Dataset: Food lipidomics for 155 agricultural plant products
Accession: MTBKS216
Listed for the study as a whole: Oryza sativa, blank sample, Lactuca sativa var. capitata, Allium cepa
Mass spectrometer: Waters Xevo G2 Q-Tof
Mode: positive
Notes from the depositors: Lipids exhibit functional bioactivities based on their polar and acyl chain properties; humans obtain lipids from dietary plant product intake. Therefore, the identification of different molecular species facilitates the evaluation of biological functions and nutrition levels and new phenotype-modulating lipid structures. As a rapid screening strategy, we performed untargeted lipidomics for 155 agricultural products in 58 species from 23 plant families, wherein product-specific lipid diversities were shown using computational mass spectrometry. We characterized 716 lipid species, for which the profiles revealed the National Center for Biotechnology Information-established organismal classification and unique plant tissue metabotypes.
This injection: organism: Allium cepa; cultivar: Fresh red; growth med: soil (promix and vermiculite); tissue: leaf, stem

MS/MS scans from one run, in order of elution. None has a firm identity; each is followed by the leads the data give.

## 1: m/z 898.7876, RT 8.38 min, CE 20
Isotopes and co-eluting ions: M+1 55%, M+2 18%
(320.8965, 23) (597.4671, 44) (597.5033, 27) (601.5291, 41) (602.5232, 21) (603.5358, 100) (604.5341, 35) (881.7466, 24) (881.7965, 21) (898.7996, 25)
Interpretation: Tentative composition C57H104NO6+. Likely class: Glycerolipids.
Assigned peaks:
  m/z 597.5033 C36H69O6+
  m/z 603.5358 C39H71O4+
  m/z 604.5341 C38H70NO4+

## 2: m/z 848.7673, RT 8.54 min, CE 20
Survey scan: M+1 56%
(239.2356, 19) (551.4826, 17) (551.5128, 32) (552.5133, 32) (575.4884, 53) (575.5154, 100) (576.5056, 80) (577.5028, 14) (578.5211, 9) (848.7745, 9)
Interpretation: Tentative composition C53H102NO6+. Likely class: Glycerolipids.
Assigned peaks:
  m/z 239.2356 C16H31O+
  m/z 848.7745 C53H102NO6+ precursor

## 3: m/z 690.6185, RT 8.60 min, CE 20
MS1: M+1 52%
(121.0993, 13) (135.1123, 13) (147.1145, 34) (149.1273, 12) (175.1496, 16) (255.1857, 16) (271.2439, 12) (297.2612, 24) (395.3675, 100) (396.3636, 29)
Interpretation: The ion is C47H80NO2+. Likely class: Steroids and steroid derivatives. A better scan would help confirm this.
Assigned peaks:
  m/z 175.1496 C13H19+
  m/z 271.2439 C20H31+
  m/z 395.3675 C29H47+
  m/z 396.3636 C28H46N+

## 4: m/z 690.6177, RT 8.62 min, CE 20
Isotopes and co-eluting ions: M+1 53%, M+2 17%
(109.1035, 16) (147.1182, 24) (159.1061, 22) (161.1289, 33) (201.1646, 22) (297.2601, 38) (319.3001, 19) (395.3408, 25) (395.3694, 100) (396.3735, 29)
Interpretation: Likely SE 29:2/18:3, CCC=CCC=CCC=CCCCCCCCC(=O)OC1CCC2(C)C(=CCC3C2CCC2(C)C(C(C)C=CC(CC)C(C)C)CCC32)C1 or a close isomer (C47H76O2, [M+NH4]+). Likely class: Steroids and steroid derivatives.
Candidates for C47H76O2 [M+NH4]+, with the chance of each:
  0.30 CCC=CCC=CCC=CCCCCCCCCC(=O)OC1CCC2(C)C(=CCC3C2CCC2(C)C(C(C)C=CC(C)C(C)C)CCC32)C1
  0.06 SE 29:2/18:3, CCC=CCC=CCC=CCCCCCCCC(=O)OC1CCC2(C)C(=CCC3C2CCC2(C)C(C(C)C=CC(CC)C(C)C)CCC32)C1
  0.05 CCCCCC=CCC=CCC=CCCCCC(=O)OC1CCC2(C)C(=CCC3C2CCC2(C)C(C(C)C=CC(CC)C(C)C)CCC32)C1
  0.59 none of these
Assigned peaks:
  m/z 147.1182 C11H15+
  m/z 201.1646 C15H21+
  m/z 297.2601 C22H33+
  m/z 319.3001 C22H39O+
  m/z 395.3694 C29H47+

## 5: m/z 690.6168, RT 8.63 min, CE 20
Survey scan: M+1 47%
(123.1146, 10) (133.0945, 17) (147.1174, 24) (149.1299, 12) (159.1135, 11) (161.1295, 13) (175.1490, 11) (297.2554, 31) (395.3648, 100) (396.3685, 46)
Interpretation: C47H80NO2+; most likely C47H76O2 as [M+NH4]+. No structure assigned. Likely class: Steroids and steroid derivatives. A better scan would help confirm this.
Candidates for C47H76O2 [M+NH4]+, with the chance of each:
  0.31 CCC=CCC=CCC=CCCCCCCCCC(=O)OC1CCC2(C)C(=CCC3C2CCC2(C)C(C(C)C=CC(C)C(C)C)CCC32)C1
  0.05 CCC=CCC=CCC=CCC=CCCCCCC(=O)OC1CCC2(C)C(=CCC3C2CCC2(C)C(C(C)CCC(C)C(C)C)CCC32)C1
  0.04 SE 29:2/18:3, CCC=CCC=CCC=CCCCCCCCC(=O)OC1CCC2(C)C(=CCC3C2CCC2(C)C(C(C)C=CC(CC)C(C)C)CCC32)C1
  0.04 CCCCCC=CCC=CCC=CCCCCC(=O)OC1CCC2(C)C(=CCC3C2CCC2(C)C(C(C)C=CC(CC)C(C)C)CCC32)C1
  0.56 none of these
Assigned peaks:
  m/z 147.1174 C11H15+
  m/z 175.1490 C13H19+
  m/z 297.2554 C22H33+
  m/z 395.3648 C29H47+

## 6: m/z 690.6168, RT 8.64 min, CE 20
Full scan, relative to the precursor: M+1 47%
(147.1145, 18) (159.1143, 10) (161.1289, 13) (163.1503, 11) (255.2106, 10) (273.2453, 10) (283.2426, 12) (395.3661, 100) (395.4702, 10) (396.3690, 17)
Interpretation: Likely SE 29:2/18:3, CCC=CCC=CCC=CCCCCCCCC(=O)OC1CCC2(C)C(=CCC3C2CCC2(C)C(C(C)C=CC(CC)C(C)C)CCC32)C1 or a close isomer (C47H76O2, [M+NH4]+). Likely class: Steroids and steroid derivatives.
Candidates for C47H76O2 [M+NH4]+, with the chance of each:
  0.30 CCC=CCC=CCC=CCCCCCCCCC(=O)OC1CCC2(C)C(=CCC3C2CCC2(C)C(C(C)C=CC(C)C(C)C)CCC32)C1
  0.07 CCCCCC=CCC=CCC=CCCCCC(=O)OC1CCC2(C)C(=CCC3C2CCC2(C)C(C(C)C=CC(CC)C(C)C)CCC32)C1
  0.06 SE 29:2/18:3, CCC=CCC=CCC=CCCCCCCCC(=O)OC1CCC2(C)C(=CCC3C2CCC2(C)C(C(C)C=CC(CC)C(C)C)CCC32)C1
  0.57 none of these
Assigned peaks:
  m/z 255.2106 C19H27+
  m/z 283.2426 C21H31+
  m/z 395.3661 C29H47+

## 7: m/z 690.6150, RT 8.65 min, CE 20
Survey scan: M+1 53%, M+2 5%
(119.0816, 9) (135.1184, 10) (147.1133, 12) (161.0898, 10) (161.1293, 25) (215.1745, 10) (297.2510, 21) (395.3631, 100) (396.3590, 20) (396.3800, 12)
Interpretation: Likely the lipid CE 20:4 (C47H76O2, [M+NH4]+).
Assigned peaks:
  m/z 135.1184 C10H15+
  m/z 395.3631 C29H47+
  m/z 396.3590 C28H46N+
  m/z 396.3800 C25H50NO2+

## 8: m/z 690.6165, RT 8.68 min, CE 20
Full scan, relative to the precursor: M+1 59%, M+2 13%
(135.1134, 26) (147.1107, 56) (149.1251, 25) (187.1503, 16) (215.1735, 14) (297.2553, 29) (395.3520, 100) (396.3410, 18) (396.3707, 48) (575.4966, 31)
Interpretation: The ion is C47H80NO2+. Likely class: Steroids and steroid derivatives. A better scan would help confirm this.
Assigned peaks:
  m/z 297.2553 C22H33+
